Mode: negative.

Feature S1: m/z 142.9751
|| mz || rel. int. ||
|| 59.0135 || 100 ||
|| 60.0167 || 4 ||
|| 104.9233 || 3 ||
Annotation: Ion formula probably C2H4ClO5-. This ion alone may not settle the call. The spectrum may be mixed. tR 17.9 min. Energy setting: 35.

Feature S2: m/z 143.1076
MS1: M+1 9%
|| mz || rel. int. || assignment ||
|| 58.9468 || 3 ||  ||
|| 59.0135 || 100 || C2H3O2- (loss of C6H12) ||
|| 79.0149 || 4 ||  ||
|| 80.9164 || 7 ||  ||
|| 107.0930 || 4 ||  ||
|| 143.1073 || 29 || C8H15O2- (precursor) ||
Annotation: Ion C8H15O2-, likely [M-H]- of C8H16O2; structure open. tR 17.9 min. Energy setting: 35.
Ranked candidates for C8H16O2 [M-H]-: Hexyl acetate, CCCCCCOC(C)=O, p=0.15 | octanoate, CCCCCCCC(=O)O, p=0.10 | not listed, p=0.75

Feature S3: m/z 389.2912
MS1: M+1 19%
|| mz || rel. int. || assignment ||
|| 59.0136 || 100 || C2H3O2- ||
|| 95.9630 || 7 ||  ||
|| 129.0631 || 8 ||  ||
|| 192.9580 || 10 ||  ||
|| 229.7618 || 8 ||  ||
|| 235.9404 || 7 ||  ||
|| 262.9281 || 8 ||  ||
|| 358.1811 || 9 ||  ||
|| 360.7678 || 8 ||  ||
|| 373.8194 || 9 ||  ||
Annotation: Ion formula probably C21H41O6-. tR 17.9 min. Energy setting: 35.

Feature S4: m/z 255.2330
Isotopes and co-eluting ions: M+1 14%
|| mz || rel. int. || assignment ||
|| 59.0135 || 100 || C2H3O2- ||
|| 60.0168 || 3 ||  ||
|| 156.9901 || 5 ||  ||
|| 168.0514 || 3 ||  ||
|| 255.2327 || 67 || C16H31O2- (precursor) ||
Annotation: Ion C16H31O2-, likely [M-H]- of C16H32O2; structure open. This scan alone may not settle the call. tR 17.9 min. Energy setting: 35.
Ranked candidates for C16H32O2 [M-H]-: Tetradecyl acetate, CCCCCCCCCCCCCCOC(C)=O, p=0.22 | tetradecan-2-yl acetate, CCCCCCCCCCCCC(C)OC(C)=O, p=0.04 | tetradecan-7-yl acetate, CCCCCCCC(CCCCCC)OC(C)=O, p=0.04 | tetradecan-6-yl acetate, CCCCCCCCC(CCCCC)OC(C)=O, p=0.03 | not listed, p=0.67

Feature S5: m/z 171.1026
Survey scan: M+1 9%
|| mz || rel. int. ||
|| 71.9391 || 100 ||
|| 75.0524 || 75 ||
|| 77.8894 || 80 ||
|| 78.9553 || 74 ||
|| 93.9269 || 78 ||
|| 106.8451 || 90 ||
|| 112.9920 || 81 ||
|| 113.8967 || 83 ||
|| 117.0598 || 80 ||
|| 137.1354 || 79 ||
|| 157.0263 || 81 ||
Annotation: Ion formula probably C9H15O3-. This scan alone may not settle the call. Much of the strong signal is not assigned to this ion. tR 17.9 min. Energy setting: 35.

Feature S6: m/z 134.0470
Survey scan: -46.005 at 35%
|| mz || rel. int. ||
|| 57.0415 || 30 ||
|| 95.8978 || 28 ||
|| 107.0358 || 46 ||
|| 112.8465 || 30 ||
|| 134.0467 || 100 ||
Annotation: Ion formula probably C5H4N5-. tR 17.9 min. Energy setting: 35.

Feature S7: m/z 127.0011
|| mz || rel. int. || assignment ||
|| 59.0133 || 100 || C2H3O2- (loss of CHNaO2) ||
|| 79.0831 || 27 ||  ||
|| 121.9380 || 23 ||  ||
Annotation: Ion C3H4NaO4-, likely [M+Na-2H]- of C3H6O4; structure open. This ion alone may not settle the call. tR 17.9 min. Energy setting: 35.

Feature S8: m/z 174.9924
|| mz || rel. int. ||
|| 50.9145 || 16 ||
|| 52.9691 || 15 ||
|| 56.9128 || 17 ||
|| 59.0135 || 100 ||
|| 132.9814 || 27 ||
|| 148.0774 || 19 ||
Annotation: Neutral losses: C2H2O to 132.9814. tR 18.0 min. Energy setting: 35.

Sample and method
Species: Vibrio cholerae
Mass spectrometer: Thermo Fusion Orbitrap
This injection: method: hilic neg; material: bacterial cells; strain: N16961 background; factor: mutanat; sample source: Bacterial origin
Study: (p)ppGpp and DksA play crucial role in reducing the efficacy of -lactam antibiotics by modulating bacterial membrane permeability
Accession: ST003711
